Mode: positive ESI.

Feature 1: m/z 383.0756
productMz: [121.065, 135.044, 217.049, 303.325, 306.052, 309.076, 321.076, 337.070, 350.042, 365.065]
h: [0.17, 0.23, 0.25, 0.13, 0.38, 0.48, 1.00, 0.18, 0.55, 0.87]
Best ion formula, uncertain: C20H15O8+. tR 372 s.
Assigned peaks: m/z 121.065 C8H9O+ | m/z 135.044 C8H7O2+ | m/z 217.049 C12H9O4+ (C8H6O4 lost) | m/z 306.052 C18H10O5+• | m/z 309.076 C18H13O5+ (C2H2O3 lost) | m/z 321.076 C19H13O5+ (CH2O3 lost) | m/z 350.042 C19H10O7+• | m/z 365.065 C20H13O7+ (H2O lost)

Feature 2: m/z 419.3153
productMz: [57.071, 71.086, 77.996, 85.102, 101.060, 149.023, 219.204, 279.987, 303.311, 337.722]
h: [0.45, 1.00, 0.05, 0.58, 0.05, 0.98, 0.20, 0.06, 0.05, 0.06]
C26H43O4+; most likely C26H42O4 as [M+H]+. No structure assigned. tR 368 s.
Assigned peaks: m/z 57.071 C4H9+ | m/z 71.086 C5H11+ | m/z 85.102 C6H13+ | m/z 101.060 C5H9O2+ | m/z 149.023 C8H5O3+
Structure candidates for C26H42O4 [M+H]+, most likely first: 0.30 Diisononyl phthalate, CC(C)CCCCCCOC(=O)c1ccccc1C(=O)OCCCCCCC(C)C | 0.05 Bis(3,5,5-trimethylhexyl) phthalate, CC(CCOC(=O)c1ccccc1C(=O)OCCC(C)CC(C)(C)C)CC(C)(C)C | 0.03 bis(2,4-dimethylheptyl) benzene-1,2-dicarboxylate, CCCC(C)CC(C)COC(=O)c1ccccc1C(=O)OCC(C)CC(C)CCC | 0.62 not listed

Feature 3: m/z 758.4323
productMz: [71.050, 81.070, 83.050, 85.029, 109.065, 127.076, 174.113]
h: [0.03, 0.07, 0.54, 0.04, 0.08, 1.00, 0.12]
[M+H]+ of C38H63NO14; a weak lead is CCC(=O)OC1C=CC=CCC(C)OC(=O)CC(O)C(OC)C(OC2OC(C)C(OC3CC(C)(O)C(O)C(C)O3)C(N(C)C)C2O)C(CC=O)CC1C or something close to it. tR 376 s.
Assigned peaks: m/z 81.070 C6H9+ | m/z 83.050 C5H7O+ | m/z 109.065 C7H9O+ | m/z 127.076 C7H11O2+ | m/z 174.113 C8H16NO3+
Structure candidates for C38H63NO14 [M+H]+, most likely first: 0.16 Leucomycin A7, CCC(=O)OC1C(C)OC(OC2C(C)OC(OC3C(CC=O)CC(C)C(O)C=CC=CCC(C)OC(=O)CC(O)C3OC)C(O)C2N(C)C)CC1(C)O | 0.03 CCC(=O)OC1C=CC=CCC(C)OC(=O)CC(O)C(OC)C(OC2OC(C)C(OC3CC(C)(O)C(O)C(C)O3)C(N(C)C)C2O)C(CC=O)CC1C | 0.81 not listed

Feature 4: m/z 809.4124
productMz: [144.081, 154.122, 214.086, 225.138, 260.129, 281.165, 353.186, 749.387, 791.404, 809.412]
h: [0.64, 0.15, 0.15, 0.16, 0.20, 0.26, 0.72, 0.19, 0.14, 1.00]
[M+H]+ of C46H56N4O9; a weak lead is Leurosine, CCC12CN3CCc4c([nH]c5ccccc45)C(C(=O)OC)(c4cc5c(cc4OC)N(C)C4C(O)(C(=O)OC)C(OC(C)=O)C6(CC)C=CCN7CCC54C76)CC(C3)C1O2 or something close to it. tR 382 s.
Assigned peaks: m/z 144.081 C10H10N+ | m/z 154.122 C9H16NO+ | m/z 214.086 C13H12NO2+ | m/z 225.138 C15H17N2+ | m/z 260.129 C15H18NO3+ | m/z 281.165 C18H21N2O+ | m/z 353.186 C21H25N2O3+ | m/z 791.404 C46H55N4O8+ (H2O lost) | m/z 809.412 C46H57N4O9+ precursor
Structure candidates for C46H56N4O9 [M+H]+, most likely first: 0.23 Leurosine, CCC12CN3CCc4c([nH]c5ccccc45)C(C(=O)OC)(c4cc5c(cc4OC)N(C)C4C(O)(C(=O)OC)C(OC(C)=O)C6(CC)C=CCN7CCC54C76)CC(C3)C1O2 | 0.11 Catharanthamine, CCC12CC3CN(CCc4c([nH]c5ccccc45)C(C(=O)OC)(c4cc5c(cc4OC)N(C)C4C(O)(C(=O)OC)C(OC(C)=O)C6(CC)C=CCN7CCC54C76)C3O1)C2 | 0.04 CCC1(O)CC2CC(C(=O)OC)(c3cc4c(cc3OC)N(C)C3C(O)(C(=O)OC)C(OC(C)=O)C5(CC)C=CCN6CCC43C65)n3c4c(c5ccccc53)CCN(C1)C42 | 0.62 not listed

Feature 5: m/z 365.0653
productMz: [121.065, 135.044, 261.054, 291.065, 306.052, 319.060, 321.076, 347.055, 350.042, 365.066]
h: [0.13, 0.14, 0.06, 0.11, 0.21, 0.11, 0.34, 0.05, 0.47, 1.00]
C20H13O7+; most likely C20H12O7 as [M+H]+. No structure assigned. tR 372 s.
Assigned peaks: m/z 135.044 C8H7O2+ | m/z 261.054 C17H9O3+ (C3H4O4 lost) | m/z 291.065 C18H11O4+ (C2H2O3 lost) | m/z 306.052 C18H10O5+• | m/z 319.060 C19H11O5+ (CH2O2 lost) | m/z 321.076 C19H13O5+ (CO2 lost) | m/z 347.055 C20H11O6+ (H2O lost) | m/z 350.042 C19H10O7+• | m/z 365.066 C20H13O7+ precursor

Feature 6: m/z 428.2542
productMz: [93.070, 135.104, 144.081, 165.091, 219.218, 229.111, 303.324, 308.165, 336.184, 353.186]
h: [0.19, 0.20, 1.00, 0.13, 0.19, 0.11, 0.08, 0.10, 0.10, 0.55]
Candidate ion formulas, none certain: C24H34N3O4+, score 0.87. Top candidate: [M+H]+ of C24H33N3O4. Under C24H34N3O4+: peaks explained: 353.186 C21H25N2O3+, 308.165 C20H22NO2+, 165.091 C10H13O2+, 144.081 C10H10N+, 93.070 C7H9+. tR 366 s.

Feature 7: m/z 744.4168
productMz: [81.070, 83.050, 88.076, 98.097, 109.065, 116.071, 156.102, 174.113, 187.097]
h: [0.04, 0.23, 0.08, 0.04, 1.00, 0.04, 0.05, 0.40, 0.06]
Tentatively Leucomycin A9, COC1C(O)CC(=O)OC(C)CC=CC=CC(O)C(C)CC(CC=O)C1OC1OC(C)C(OC2CC(C)(O)C(OC(C)=O)C(C)O2)C(N(C)C)C1O (C37H61NO14, [M+H]+). tR 383 s.
Assigned peaks: m/z 83.050 C5H7O+ | m/z 88.076 C4H10NO+ | m/z 98.097 C6H12N+ | m/z 109.065 C7H9O+ | m/z 116.071 C5H10NO2+ | m/z 156.102 C8H14NO2+ | m/z 174.113 C8H16NO3+ | m/z 187.097 C9H15O4+
Structure candidates for C37H61NO14 [M+H]+, most likely first: 0.69 Leucomycin A9, COC1C(O)CC(=O)OC(C)CC=CC=CC(O)C(C)CC(CC=O)C1OC1OC(C)C(OC2CC(C)(O)C(OC(C)=O)C(C)O2)C(N(C)C)C1O | 0.04 COC1C(OC(C)=O)CC(=O)OC(C)CC=CC=CC(O)C(C)CC(CC=O)C1OC1OC(C)C(OC2CC(C)(O)C(O)C(C)O2)C(N(C)C)C1O | 0.27 not listed

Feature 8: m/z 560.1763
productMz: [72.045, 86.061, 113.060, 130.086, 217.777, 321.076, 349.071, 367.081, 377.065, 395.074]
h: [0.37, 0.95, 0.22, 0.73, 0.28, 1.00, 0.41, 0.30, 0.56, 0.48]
[M+H]+ of C27H29NO12; a weak lead is COc1cccc2c1C(=O)c1c(O)c3c(c(O)c1C2=O)CC(O)(C(=O)C(O)O)CC3OC1CC(N)C(O)C(C)O1 or something close to it. tR 365 s.
Assigned peaks: m/z 72.045 C3H6NO+ | m/z 86.061 C4H8NO+ | m/z 113.060 C6H9O2+ | m/z 130.086 C6H12NO2+ | m/z 321.076 C19H13O5+ | m/z 349.071 C20H13O6+ | m/z 367.081 C20H15O7+ (C7H15NO5 lost)
Structure candidates for C27H29NO12 [M+H]+, most likely first: 0.23 COc1cccc2c1C(=O)c1c(O)c3c(c(O)c1C2=O)CC(O)(C(=O)C(O)O)CC3OC1CC(N)C(O)C(C)O1 | 0.04 COc1cccc2c1C(=O)c1c(O)c3c(c(O)c1C2=O)CC(O)(C(=O)CO)CC3(O)OC1CC(N)C(O)C(C)O1 | 0.73 not listed

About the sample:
Instrument: Q Exactive HF
Preparation in this study: Mixture of known natural product standards analysed on a Q Exactive HF with DDA MS/MS or all-ion fragmentation.
Study design: A mixture of known natural products was analysed to compare data-dependent MS/MS acquisition with all-ion fragmentation on the same instrument. The runs differ only in acquisition mode.
Run type: standard
Method: data dependent acquisition MS/MS (DDA), Q Exactive HF
Material: mixture of known natural products
Project: DDA MS/MS and AIF of a mixture of known Natural Products.
MassIVE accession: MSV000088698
